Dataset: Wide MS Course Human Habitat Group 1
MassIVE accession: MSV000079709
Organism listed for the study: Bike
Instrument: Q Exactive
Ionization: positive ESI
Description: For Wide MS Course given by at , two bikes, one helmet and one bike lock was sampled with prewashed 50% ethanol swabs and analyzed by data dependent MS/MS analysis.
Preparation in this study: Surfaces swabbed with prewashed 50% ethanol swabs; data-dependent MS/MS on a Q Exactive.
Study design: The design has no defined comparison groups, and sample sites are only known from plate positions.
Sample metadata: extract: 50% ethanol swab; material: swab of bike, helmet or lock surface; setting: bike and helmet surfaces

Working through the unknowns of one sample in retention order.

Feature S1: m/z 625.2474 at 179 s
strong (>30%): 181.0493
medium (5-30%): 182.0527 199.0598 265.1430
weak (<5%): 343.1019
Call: Tentatively COc1cc(C(=O)OCC2OC(OC3CC4(C)COC(C)(C3)C4(O)C=CC(C)=CC(=O)O)C(O)C(O)C2O)cc(OC)c1O or a related isomer (C30H40O14, [M+H]+).
Candidates for C30H40O14 [M+H]+, with the chance of each: 0.64 COc1cc(C(=O)OCC2OC(OC3CC4(C)COC(C)(C3)C4(O)C=CC(C)=CC(=O)O)C(O)C(O)C2O)cc(OC)c1O | 0.36 not listed
Fragment ions: 181.0493: C9H9O4+ | 199.0598: C9H11O5+ | 265.1430: C15H21O4+ | 343.1019: C15H19O9+

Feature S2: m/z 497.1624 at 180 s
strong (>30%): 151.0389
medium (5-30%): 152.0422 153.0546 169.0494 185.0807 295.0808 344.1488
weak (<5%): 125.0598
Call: Tentatively COc1cc(C(=O)OCC2OC(Oc3cc(OC)c(OC)c(OC)c3)C(O)C(O)C2O)ccc1O or a related isomer (C23H28O12, [M+H]+).
Candidates for C23H28O12 [M+H]+, with the chance of each: 0.53 COc1cc(C(=O)OCC2OC(Oc3cc(OC)c(OC)c(OC)c3)C(O)C(O)C2O)ccc1O | 0.47 not listed
Fragment ions: 125.0598: C7H9O2+ | 151.0389: C8H7O3+ | 153.0546: C8H9O3+ | 169.0494: C8H9O4+ | 185.0807: C9H13O4+ | 295.0808: C14H15O7+

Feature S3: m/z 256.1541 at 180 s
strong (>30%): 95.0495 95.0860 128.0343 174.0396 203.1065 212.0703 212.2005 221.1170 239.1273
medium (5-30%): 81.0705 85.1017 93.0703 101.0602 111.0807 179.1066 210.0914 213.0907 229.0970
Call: The ion is C13H22NO4+.
Fragment ions: 81.0705: C6H9+ (C7H13NO4 lost) | 85.1017: C6H13+ (C7H9NO4 lost) | 93.0703: C7H9+ (C6H13NO4 lost) | 95.0495: C6H7O+ (C7H15NO3 lost) | 95.0860: C7H11+ (C6H11NO4 lost) | 101.0602: C5H9O2+ (C8H13NO2 lost) | 111.0807: C7H11O+ (C6H11NO3 lost) | 179.1066: C11H15O2+ (C2H7NO2 lost) | 203.1065: C13H15O2+ (2 H2O + NH3 lost) | 221.1170: C13H17O3+ (H2O + NH3 lost) | 239.1273: C13H19O4+ (NH3 lost)

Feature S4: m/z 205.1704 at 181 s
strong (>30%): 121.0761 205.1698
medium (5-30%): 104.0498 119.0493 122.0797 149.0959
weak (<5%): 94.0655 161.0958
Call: Formula candidates: C13H21N2+ (51% of fragment height). By mass alone: 121.0761 C7H9N2+, 104.0498 C7H6N+, 94.0655 C6H8N+.

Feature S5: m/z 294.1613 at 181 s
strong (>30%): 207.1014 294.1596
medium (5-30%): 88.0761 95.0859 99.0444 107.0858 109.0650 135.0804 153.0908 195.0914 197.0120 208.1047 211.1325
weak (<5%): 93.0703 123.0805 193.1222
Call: By mass alone: 135.0804 C9H11O+, 109.0650 C7H9O+, 107.0858 C8H11+, 95.0859 C7H11+, 88.0761 C4H10NO+.

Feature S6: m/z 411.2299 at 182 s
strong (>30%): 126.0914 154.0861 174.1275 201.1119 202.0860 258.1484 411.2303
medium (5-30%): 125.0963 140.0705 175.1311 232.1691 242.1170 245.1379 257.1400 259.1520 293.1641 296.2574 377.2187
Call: By mass alone: 174.1275 C12H16N+, 154.0861 C8H12NO2+, 140.0705 C7H10NO2+, 126.0914 C7H12NO+, 125.0963 C8H13O+.

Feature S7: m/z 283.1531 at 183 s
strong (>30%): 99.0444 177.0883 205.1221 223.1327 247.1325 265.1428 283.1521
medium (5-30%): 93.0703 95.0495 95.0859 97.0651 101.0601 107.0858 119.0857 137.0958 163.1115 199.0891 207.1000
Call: Likely formula C15H22O5 ([M+H]+, ion C15H23O5+).
Fragment ions: 93.0703: C7H9+ (C8H14O5 lost) | 95.0495: C6H7O+ (C9H16O4 lost) | 95.0859: C7H11+ (C8H12O5 lost) | 97.0651: C6H9O+ (C9H14O4 lost) | 99.0444: C5H7O2+ (C10H16O3 lost) | 101.0601: C5H9O2+ (C10H14O3 lost) | 107.0858: C8H11+ (C7H12O5 lost) | 119.0857: C9H11+ (C6H12O5 lost) | 137.0958: C9H13O+ (C6H10O4 lost) | 163.1115: C11H15O+ (C4H8O4 lost) | 205.1221: C13H17O2+ (C2H6O3 lost) | 223.1327: C13H19O3+ (C2H4O2 lost) | 247.1325: C15H19O3+ (2 H2O lost) | 265.1428: C15H21O4+ (H2O lost) | 283.1521: precursor

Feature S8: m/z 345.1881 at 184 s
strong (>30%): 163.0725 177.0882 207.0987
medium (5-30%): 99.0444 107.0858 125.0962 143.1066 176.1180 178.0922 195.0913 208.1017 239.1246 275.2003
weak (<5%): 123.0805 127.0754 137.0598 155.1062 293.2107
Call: By mass alone: 143.1066 C8H15O2+, 125.0962 C8H13O+, 107.0858 C8H11+, 99.0444 C5H7O2+.

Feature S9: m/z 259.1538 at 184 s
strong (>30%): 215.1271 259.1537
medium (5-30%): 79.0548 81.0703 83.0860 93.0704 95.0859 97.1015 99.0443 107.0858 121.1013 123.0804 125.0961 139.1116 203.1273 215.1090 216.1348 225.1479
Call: Best ion formula, uncertain: C13H23O5+.
Candidates for C13H22O5 [M+H]+, with the chance of each: 0.21 10-(oxiran-2-ylmethoxy)-10-oxodecanoic acid, O=C(O)CCCCCCCCC(=O)OCC1CO1 | 0.79 not listed
Fragment ions: 79.0548: C6H7+ (C7H16O5 lost) | 81.0703: C6H9+ (C7H14O5 lost) | 83.0860: C6H11+ (C7H12O5 lost) | 93.0704: C7H9+ (C6H14O5 lost) | 95.0859: C7H11+ (C6H12O5 lost) | 97.1015: C7H13+ (C6H10O5 lost) | 99.0443: C5H7O2+ (C8H16O3 lost) | 107.0858: C8H11+ (C5H12O5 lost) | 121.1013: C9H13+ (C4H10O5 lost) | 123.0804: C8H11O+ (C5H12O4 lost) | 125.0961: C8H13O+ (C5H10O4 lost) | 139.1116: C9H15O+ (C4H8O4 lost) | 203.1273: C10H19O4+ (C3H4O lost) | 215.1271: C11H19O4+ (C2H4O lost) | 259.1537: precursor

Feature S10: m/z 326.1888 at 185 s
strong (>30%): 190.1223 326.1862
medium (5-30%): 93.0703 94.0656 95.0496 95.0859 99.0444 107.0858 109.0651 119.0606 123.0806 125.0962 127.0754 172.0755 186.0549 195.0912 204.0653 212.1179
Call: By mass alone: 127.0754 C7H11O2+, 125.0962 C8H13O+, 123.0806 C8H11O+, 119.0606 C7H7N2+, 109.0651 C7H9O+, 107.0858 C8H11+, 99.0444 C5H7O2+, 95.0859 C7H11+, 95.0496 C6H7O+, 94.0656 C6H8N+, 93.0703 C7H9+.

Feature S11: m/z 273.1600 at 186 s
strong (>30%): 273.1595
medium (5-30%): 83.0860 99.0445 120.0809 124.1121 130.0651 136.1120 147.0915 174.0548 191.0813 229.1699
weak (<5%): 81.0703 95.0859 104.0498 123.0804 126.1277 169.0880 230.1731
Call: Formula candidates: C16H21N2O2+ (97% of fragment height). The first would be C16H20N2O2 as [M+H]+. Assuming C16H21N2O2+: assigned ions: 229.1699 C15H21N2+, 191.0813 C10H11N2O2+, 174.0548 C10H8NO2+, 147.0915 C9H11N2+, 136.1120 C9H14N+, 130.0651 C9H8N+, 126.1277 C8H16N+, 124.1121 C8H14N+, 123.0804 C8H11O+, 120.0809 C8H10N+, 104.0498 C7H6N+, 99.0445 C5H7O2+, 95.0859 C7H11+, 83.0860 C6H11+, 81.0703 C6H9+. Neutral losses: CO2 to 229.1699.

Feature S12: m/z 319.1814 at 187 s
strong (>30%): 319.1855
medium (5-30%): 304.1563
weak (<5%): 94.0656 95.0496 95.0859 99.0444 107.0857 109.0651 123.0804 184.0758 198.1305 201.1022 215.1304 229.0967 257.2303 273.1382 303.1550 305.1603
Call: By mass alone: 123.0804 C8H11O+, 109.0651 C7H9O+, 107.0857 C8H11+, 99.0444 C5H7O2+, 95.0859 C7H11+, 95.0496 C6H7O+, 94.0656 C6H8N+.

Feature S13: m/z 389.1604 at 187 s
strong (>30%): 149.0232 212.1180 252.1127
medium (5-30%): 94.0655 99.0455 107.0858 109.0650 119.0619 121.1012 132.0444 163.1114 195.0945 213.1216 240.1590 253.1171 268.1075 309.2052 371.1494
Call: Neutral losses: H2O to 371.1494. By mass alone: 121.1012 C9H13+, 109.0650 C7H9O+, 107.0858 C8H11+, 94.0655 C6H8N+.

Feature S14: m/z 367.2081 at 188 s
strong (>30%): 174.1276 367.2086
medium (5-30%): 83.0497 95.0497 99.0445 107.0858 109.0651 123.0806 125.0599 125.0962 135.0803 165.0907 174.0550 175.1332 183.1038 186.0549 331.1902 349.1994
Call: Best ion formula, uncertain: C18H32NaO6+. A better scan would help confirm this.

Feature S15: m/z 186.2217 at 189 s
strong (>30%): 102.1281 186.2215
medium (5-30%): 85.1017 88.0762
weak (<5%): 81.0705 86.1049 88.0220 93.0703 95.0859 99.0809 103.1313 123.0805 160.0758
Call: Best ion formula, uncertain: C12H28N+. The call may need more than this one scan.
Fragment ions: 85.1017: C6H13+ (C6H15N lost) | 102.1281: C6H16N+ (C6H12 lost) | 186.2215: precursor

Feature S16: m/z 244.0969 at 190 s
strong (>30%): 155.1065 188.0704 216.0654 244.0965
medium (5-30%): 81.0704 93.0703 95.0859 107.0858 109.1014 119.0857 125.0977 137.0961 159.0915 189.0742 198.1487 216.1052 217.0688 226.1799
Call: Best ion formula, uncertain: C14H14NO3+.

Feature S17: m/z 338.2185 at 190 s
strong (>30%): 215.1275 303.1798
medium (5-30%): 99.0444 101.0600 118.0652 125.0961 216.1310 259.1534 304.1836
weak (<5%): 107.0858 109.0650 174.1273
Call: Likely formula C15H28O7 ([M+NH4]+, ion C15H32NO7+). Some main peaks are unassigned, so the spectrum may be mixed.

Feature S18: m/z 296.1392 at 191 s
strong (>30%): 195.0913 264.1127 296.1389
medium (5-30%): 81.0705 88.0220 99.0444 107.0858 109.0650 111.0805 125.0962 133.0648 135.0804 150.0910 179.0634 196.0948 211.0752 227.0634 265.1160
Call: Best ion formula, uncertain: C17H18N3O2+. Another ion of the same compound would help confirm this.
Fragment ions: 81.0705: C6H9+ | 99.0444: C5H7O2+ (C12H11N3 lost) | 107.0858: C8H11+ (C9H7N3O2 lost) | 109.0650: C7H9O+ (C10H9N3O lost) | 111.0805: C7H11O+ (C10H7N3O lost) | 125.0962: C8H13O+ (C9H5N3O lost) | 133.0648: C9H9O+ (C8H9N3O lost) | 135.0804: C9H11O+ (C8H7N3O lost) | 150.0910: C9H12NO+ (C8H6N2O lost) | 195.0913: C13H11N2+ (C4H7NO2 lost) | 211.0752: C14H11O2+ (C3H7N3 lost) | 264.1127: C16H14N3O+ (CH4O lost) | 296.1389: precursor

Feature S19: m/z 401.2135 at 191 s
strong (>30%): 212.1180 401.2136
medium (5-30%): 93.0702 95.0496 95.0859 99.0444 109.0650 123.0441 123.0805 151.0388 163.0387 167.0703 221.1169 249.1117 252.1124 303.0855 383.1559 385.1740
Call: By mass alone: 123.0805 C8H11O+, 123.0441 C7H7O2+, 109.0650 C7H9O+, 99.0444 C5H7O2+, 95.0859 C7H11+, 95.0496 C6H7O+, 93.0702 C7H9+.

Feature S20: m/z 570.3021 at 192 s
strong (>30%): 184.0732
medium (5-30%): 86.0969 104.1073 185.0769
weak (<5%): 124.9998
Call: By mass alone: 104.1073 C5H14NO+, 86.0969 C5H12N+. Possible markers: 104.1073 (choline).

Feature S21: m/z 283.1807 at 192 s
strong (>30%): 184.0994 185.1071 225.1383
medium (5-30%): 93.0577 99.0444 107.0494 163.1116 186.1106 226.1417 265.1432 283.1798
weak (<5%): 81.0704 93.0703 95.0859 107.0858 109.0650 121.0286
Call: Tentatively 4-(4-anilinoanilino)-4-methylpentan-2-one, CC(=O)CC(C)(C)Nc1ccc(Nc2ccccc2)cc1 or a related isomer (C18H22N2O, [M+H]+).
Candidates for C18H22N2O [M+H]+, with the chance of each: 0.36 4-(4-anilinoanilino)-4-methylpentan-2-one, CC(=O)CC(C)(C)Nc1ccc(Nc2ccccc2)cc1 | 0.64 not listed
Fragment ions: 81.0704: C6H9+ | 93.0703: C7H9+ (C11H14N2O lost) | 95.0859: C7H11+ (C11H12N2O lost) | 107.0494: C7H7O+ (C11H16N2 lost) | 107.0858: C8H11+ (C10H12N2O lost) | 109.0650: C7H9O+ (C11H14N2 lost) | 163.1116: C11H15O+ (C7H8N2 lost) | 184.0994: C12H12N2+• | 185.1071: C12H13N2+ (C6H10O lost) | 225.1383: C15H17N2+ (C3H6O lost) | 283.1798: precursor

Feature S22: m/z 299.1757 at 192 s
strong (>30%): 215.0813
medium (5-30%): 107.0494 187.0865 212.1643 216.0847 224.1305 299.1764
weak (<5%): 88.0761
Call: Best ion formula, uncertain: C18H23N2O2+.
Fragment ions: 88.0761: C4H10NO+ | 107.0494: C7H7O+ (C11H16N2O lost) | 187.0865: C11H11N2O+ (C7H12O lost) | 215.0813: C12H11N2O2+ (C6H12 lost) | 299.1764: precursor

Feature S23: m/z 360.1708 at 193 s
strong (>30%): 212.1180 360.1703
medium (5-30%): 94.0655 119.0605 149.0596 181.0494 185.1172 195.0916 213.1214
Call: Best ion formula, uncertain: C22H22N3O2+.
Fragment ions: 94.0655: C6H8N+ | 119.0605: C7H7N2+ | 149.0596: C9H9O2+ | 195.0916: C13H11N2+ (C9H11NO2 lost) | 212.1180: C13H14N3+ (C9H8O2 lost) | 360.1703: precursor

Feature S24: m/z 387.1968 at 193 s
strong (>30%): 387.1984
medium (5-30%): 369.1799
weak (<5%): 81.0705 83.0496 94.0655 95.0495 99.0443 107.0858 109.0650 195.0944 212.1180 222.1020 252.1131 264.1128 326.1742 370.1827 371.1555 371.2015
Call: Likely formula C17H32O8 ([M+Na]+, ion C17H32NaO8+). Another ion of the same compound would help confirm this.
Fragment ions: 81.0705: C6H9+ | 83.0496: C5H7O+ | 95.0495: C6H7O+ | 99.0443: C5H7O2+ | 107.0858: C8H11+ | 109.0650: C7H9O+ | 387.1984: precursor

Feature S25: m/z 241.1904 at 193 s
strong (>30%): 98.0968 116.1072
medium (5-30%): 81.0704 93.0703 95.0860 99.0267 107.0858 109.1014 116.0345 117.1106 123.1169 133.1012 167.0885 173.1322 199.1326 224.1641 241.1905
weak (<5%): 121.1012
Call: Formula candidates: C13H25N2O2+ (78% of fragment height). The first would be C13H24N2O2 as [M+H]+. Assuming C13H25N2O2+: fragments: 224.1641 C13H22NO2+, 133.1012 C10H13+, 123.1169 C9H15+, 121.1012 C9H13+, 116.1072 C6H14NO+, 109.1014 C8H13+, 107.0858 C8H11+, 98.0968 C6H12N+, 95.0860 C7H11+, 93.0703 C7H9+, 81.0704 C6H9+.
